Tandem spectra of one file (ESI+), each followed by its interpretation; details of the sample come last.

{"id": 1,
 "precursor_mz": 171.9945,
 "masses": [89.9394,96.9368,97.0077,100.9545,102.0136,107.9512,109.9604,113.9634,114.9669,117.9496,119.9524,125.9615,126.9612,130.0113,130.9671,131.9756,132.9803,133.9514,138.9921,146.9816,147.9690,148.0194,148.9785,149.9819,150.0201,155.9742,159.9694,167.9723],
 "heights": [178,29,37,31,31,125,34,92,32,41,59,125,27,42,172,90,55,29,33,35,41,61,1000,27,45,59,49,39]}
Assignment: Reads as inorganic or metal-containing ion. (p = 0.80). RT = 10.4 min

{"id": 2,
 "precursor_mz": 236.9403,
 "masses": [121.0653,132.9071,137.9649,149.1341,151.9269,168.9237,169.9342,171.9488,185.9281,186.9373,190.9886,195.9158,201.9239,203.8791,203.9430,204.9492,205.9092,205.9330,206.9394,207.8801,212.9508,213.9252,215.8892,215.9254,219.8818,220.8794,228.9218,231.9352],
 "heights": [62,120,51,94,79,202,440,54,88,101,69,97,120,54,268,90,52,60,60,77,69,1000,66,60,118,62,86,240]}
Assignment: Reads as inorganic or metal-containing ion. (p = 0.80). RT = 10.5 min

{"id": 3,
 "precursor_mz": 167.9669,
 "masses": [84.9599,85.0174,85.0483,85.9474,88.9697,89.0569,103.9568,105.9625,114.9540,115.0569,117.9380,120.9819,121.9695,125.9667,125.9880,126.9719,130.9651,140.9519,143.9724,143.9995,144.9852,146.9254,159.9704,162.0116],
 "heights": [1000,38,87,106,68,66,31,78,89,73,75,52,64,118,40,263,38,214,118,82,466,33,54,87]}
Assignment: Reads as inorganic or metal-containing ion. (p = 0.80). RT = 10.5 min

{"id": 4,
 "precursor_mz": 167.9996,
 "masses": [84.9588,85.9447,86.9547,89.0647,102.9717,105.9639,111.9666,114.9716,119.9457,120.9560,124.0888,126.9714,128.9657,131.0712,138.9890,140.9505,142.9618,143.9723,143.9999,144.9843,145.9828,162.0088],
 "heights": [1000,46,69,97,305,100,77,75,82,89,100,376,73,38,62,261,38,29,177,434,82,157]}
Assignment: Reads as inorganic or metal-containing ion. (p = 0.80). RT = 10.5 min

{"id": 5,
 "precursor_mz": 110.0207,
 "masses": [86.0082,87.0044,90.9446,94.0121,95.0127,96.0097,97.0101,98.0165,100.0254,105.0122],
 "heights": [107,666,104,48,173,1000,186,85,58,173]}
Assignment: Reads as magnesium adduct ion (MgC2H4N3O+). This scan alone may not settle the call. (p = 0.90). RT = 10.6 min

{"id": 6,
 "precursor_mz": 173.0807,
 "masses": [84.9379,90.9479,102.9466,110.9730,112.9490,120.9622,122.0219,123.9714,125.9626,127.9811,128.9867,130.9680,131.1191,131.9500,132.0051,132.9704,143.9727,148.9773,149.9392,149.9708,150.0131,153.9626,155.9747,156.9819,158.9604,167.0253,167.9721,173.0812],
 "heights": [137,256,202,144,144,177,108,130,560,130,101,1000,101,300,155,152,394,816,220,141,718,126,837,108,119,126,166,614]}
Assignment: Ion formula probably C8H13O4+. Much of the strong signal is not assigned to this ion. RT = 10.6 min

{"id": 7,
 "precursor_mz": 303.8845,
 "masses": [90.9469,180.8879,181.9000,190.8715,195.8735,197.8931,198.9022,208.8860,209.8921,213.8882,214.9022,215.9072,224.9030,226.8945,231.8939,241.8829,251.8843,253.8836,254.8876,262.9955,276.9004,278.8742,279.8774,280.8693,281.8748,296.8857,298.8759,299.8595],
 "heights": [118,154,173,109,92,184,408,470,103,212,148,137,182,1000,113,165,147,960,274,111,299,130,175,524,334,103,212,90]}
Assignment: Reads as inorganic or metal-containing ion. (p = 0.80). RT = 10.6 min

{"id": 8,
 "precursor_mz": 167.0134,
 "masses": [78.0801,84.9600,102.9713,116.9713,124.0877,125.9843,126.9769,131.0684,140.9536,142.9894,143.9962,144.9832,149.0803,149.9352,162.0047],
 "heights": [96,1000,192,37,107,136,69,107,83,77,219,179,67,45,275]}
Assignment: Reads as inorganic or metal-containing ion. This scan alone may not settle the call. (p = 0.73). RT = 10.7 min

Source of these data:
Acquired on: maXis
Run type: blank
Data set: AMG 500 09202016
